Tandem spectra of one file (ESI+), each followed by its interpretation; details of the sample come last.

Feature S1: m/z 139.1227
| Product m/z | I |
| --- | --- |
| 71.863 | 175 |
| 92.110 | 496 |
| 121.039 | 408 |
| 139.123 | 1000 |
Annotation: Composition C8H15N2+; not identified further. A better scan would help confirm this. Much of the strong signal is not assigned to this ion. The spectrum may be mixed. Observed at 1.9 min. Energy setting: 50.

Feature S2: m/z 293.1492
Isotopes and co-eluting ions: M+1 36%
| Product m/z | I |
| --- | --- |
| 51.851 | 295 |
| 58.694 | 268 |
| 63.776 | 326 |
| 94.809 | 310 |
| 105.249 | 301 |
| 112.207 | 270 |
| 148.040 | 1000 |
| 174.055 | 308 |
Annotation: Tentative composition C15H21N2O4+. A better scan would help confirm this. Much of the strong signal is not assigned to this ion. Observed at 1.9 min. Energy setting: 50.

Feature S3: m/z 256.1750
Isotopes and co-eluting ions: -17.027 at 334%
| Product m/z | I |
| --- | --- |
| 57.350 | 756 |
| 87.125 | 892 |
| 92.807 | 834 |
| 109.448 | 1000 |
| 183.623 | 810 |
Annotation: Composition C10H26NO6+; not identified further. This ion alone may not settle the call. Much of the strong signal is not assigned to this ion. Observed at 1.9 min. Energy setting: 50.

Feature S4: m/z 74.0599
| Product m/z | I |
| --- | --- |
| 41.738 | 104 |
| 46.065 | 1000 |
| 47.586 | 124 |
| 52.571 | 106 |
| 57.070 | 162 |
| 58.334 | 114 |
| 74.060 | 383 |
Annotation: C3H8NO+; most likely C3H7NO as [M+H]+. No structure assigned. Estimated probability 0.98. The spectrum may be mixed. Observed at 1.9 min. Energy setting: 50.
Fragment ions: 46.065 C2H8N+ (CO lost) | 74.060 precursor
Candidates for C3H7NO [M+H]+, with the chance of each: Dimethylformamide, CN(C)C=O: 49% | N-Methylacetamide, CNC(C)=O: 11% | other: 40%

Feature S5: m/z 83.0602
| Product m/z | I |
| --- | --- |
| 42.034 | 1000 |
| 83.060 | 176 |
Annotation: Composition C4H7N2+; not identified further. A better scan would help confirm this. Estimated probability 0.98. Observed at 1.9 min. Energy setting: 50.
Fragment ions: 42.034 C2H4N+ (C2H3N lost) | 83.060 precursor

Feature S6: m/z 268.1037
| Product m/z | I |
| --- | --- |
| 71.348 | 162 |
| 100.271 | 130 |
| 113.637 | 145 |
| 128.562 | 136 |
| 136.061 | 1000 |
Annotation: Composition C10H14N5O4+; not identified further. A better scan would help confirm this. Estimated probability 0.95. Observed at 1.9 min. Energy setting: 50.
Fragment ions: 136.061 C5H6N5+
Candidates for C10H13N5O4 [M+H]+, with the chance of each: 2-(hydroxymethyl)-5-(2-imino-1H-purin-9-yl)oxolane-3,4-diol, N=c1nc2c(c[nH]1)ncn2C1OC(CO)C(O)C1O: 13% | Adenosine, Nc1ncnc2c1ncn2C1OC(CO)C(O)C1O: 5% | 2-(6-aminopurin-9-yl)oxane-3,4,5-triol, Nc1ncnc2c1ncn2C1OCC(O)C(O)C1O: 4% | other: 78%

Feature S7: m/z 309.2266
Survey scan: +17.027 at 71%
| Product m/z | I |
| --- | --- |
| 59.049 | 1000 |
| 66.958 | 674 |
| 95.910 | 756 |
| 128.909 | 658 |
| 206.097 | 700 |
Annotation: Tentative composition C15H33O6+. Much of the strong signal is not assigned to this ion. Observed at 1.9 min. Energy setting: 50.

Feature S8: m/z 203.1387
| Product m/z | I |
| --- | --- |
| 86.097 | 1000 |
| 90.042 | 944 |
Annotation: Composition C9H19N2O3+; not identified further. Likely class: Carboxylic acids and derivatives. A better scan would help confirm this. Estimated probability 0.95. Observed at 1.9 min. Energy setting: 50.
Fragment ions: 86.097 C5H12N+
Candidates for C9H18N2O3 [M+H]+, with the chance of each: Leu-ala, CC(C)CC(N)C(=O)NC(C)C(=O)O: 34% | Ala-Leu, CC(C)CC(NC(=O)C(C)N)C(=O)O: 3% | Ala-Ile, CCC(C)C(NC(=O)C(C)N)C(=O)O: 3% | other: 60%

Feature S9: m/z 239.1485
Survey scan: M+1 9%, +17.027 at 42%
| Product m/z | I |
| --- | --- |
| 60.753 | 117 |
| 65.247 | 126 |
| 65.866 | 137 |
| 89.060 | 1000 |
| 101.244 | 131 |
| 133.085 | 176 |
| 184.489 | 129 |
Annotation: Composition C10H23O6+; not identified further. A better scan would help confirm this. Estimated probability 0.97. Observed at 1.9 min. Energy setting: 50.
Fragment ions: 89.060 C4H9O2+ | 133.085 C6H13O3+
Candidates for C10H22O6 [M+H]+, with the chance of each: pentaethylene glycol, OCCOCCOCCOCCOCCO: 47% | other: 53%

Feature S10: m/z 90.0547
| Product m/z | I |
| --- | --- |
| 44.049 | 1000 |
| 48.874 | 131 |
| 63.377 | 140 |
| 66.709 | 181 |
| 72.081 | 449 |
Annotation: Composition C3H8NO2+; not identified further. May be an in-source fragment. Estimated probability 1.00. Observed at 1.9 min. Energy setting: 50.
Fragment ions: 44.049 C2H6N+ (CH2O2 lost)

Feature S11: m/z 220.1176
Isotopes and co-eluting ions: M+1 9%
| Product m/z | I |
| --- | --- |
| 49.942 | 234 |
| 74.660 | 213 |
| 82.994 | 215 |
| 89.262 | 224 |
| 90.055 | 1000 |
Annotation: [M+H]+ of C9H17NO5; a weak lead is pantothenic acid, CC(C)(CO)C(O)C(=O)NCCC(=O)O or something close to it. Estimated probability 0.52. Observed at 1.9 min. Energy setting: 50.
Fragment ions: 90.055 C3H8NO2+
Candidates for C9H17NO5 [M+H]+, with the chance of each: pantothenic acid, CC(C)(CO)C(O)C(=O)NCCC(=O)O: 41% | other: 59%

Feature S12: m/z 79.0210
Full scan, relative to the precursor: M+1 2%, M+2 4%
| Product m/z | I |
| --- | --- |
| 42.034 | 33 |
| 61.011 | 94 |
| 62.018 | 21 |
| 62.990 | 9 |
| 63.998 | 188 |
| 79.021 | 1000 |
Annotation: Likely Dimethyl sulfoxide, C[S+](C)[O-] (C2H6OS, [M+H]+). Estimated probability 0.89. Observed at 1.9 min. Energy setting: 50.
Fragment ions: 61.011 C2H5S+ (H2O lost) | 62.990 CH3OS+ (CH4 lost) | 79.021 precursor
Candidates for C2H6OS [M+H]+, with the chance of each: Dimethyl sulfoxide, C[S+](C)[O-]: 89% | other: 11%

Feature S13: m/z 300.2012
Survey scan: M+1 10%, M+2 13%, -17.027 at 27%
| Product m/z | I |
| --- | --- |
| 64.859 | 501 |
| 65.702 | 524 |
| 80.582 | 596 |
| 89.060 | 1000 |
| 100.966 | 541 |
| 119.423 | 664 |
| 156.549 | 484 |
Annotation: Composition C12H30NO7+; not identified further. This ion alone may not settle the call. Much of the strong signal is not assigned to this ion. Observed at 1.9 min. Energy setting: 50.

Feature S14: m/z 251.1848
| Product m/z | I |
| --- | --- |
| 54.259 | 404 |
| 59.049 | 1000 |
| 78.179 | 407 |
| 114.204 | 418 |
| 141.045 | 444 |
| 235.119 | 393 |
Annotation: Tentative composition C12H27O5+. Much of the strong signal is not assigned to this ion. Observed at 1.9 min. Energy setting: 50.

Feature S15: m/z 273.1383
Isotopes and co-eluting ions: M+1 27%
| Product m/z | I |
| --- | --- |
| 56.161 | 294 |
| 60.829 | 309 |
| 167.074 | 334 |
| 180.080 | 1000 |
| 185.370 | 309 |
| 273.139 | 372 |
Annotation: C19H17N2+; most likely C19H16N2 as [M+H]+. No structure assigned. Observed at 1.9 min. Energy setting: 50.

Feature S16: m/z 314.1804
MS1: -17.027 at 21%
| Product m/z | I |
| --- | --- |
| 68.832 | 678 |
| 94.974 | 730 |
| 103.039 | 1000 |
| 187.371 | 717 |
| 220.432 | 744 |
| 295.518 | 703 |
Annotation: Tentative composition C12H28NO8+. A better scan would help confirm this. Much of the strong signal is not assigned to this ion. Observed at 1.9 min. Energy setting: 50.

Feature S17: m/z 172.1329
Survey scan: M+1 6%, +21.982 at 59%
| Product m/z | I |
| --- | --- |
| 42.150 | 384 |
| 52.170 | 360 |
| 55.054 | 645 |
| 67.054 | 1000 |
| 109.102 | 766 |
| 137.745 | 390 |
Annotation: Composition C9H18NO2+; not identified further. Estimated probability 1.00. Observed at 1.9 min. Energy setting: 50.
Fragment ions: 55.054 C4H7+ | 67.054 C5H7+ | 109.102 C8H13+ (CH5NO2 lost)

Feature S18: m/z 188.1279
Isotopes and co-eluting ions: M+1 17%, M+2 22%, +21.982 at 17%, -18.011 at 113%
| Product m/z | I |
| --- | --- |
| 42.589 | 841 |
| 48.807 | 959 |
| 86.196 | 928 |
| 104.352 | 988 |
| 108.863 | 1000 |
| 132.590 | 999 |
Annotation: Composition C9H18NO3+; not identified further. A better scan would help confirm this. Much of the strong signal is not assigned to this ion. Observed at 1.9 min. Energy setting: 50.

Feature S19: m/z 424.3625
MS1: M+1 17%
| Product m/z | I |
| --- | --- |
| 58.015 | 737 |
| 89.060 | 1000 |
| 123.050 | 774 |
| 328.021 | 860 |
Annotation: [M+NH4]+ of C22H46O6; a weak lead is Laureth-5, CCCCCCCCCCCCOCCOCCOCCOCCOCCO or something close to it. Much of the strong signal is not assigned to this ion. Observed at 1.9 min. Energy setting: 50.

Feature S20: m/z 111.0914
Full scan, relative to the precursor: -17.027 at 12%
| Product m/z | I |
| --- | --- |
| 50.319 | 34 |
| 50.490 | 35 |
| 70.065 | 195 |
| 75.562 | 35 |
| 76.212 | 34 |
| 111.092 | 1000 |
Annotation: Composition C6H11N2+; not identified further. A better scan would help confirm this. Estimated probability 0.97. Observed at 1.9 min. Energy setting: 50.
Fragment ions: 70.065 C4H8N+ (C2H3N lost) | 111.092 precursor

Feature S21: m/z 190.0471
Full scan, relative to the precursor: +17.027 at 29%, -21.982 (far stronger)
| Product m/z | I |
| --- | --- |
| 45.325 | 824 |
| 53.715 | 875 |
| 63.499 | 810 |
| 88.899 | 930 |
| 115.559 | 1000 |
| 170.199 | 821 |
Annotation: Composition C8H9NNaO3+; not identified further. This ion alone may not settle the call. Much of the strong signal is not assigned to this ion. Observed at 1.9 min. Energy setting: 50.

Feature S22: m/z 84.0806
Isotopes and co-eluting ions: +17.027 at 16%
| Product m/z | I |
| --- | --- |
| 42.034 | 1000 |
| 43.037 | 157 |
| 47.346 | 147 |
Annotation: Composition C5H10N+; not identified further. May be an in-source fragment. Estimated probability 0.98. Observed at 1.9 min. Energy setting: 50.
Fragment ions: 42.034 C2H4N+ (C3H6 lost)

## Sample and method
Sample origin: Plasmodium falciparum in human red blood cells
MS platform: Thermo Orbitrap Exploris 240
Sample metadata: strain: PfD7-GFP; time: 8 h; material: red blood cells; treatment: vehicle (DMSO); health: infected; chromatography: HILIC; Atlantis Premier BEH Z-HILIC (100 x 2.1mm, 1.7um)
Study: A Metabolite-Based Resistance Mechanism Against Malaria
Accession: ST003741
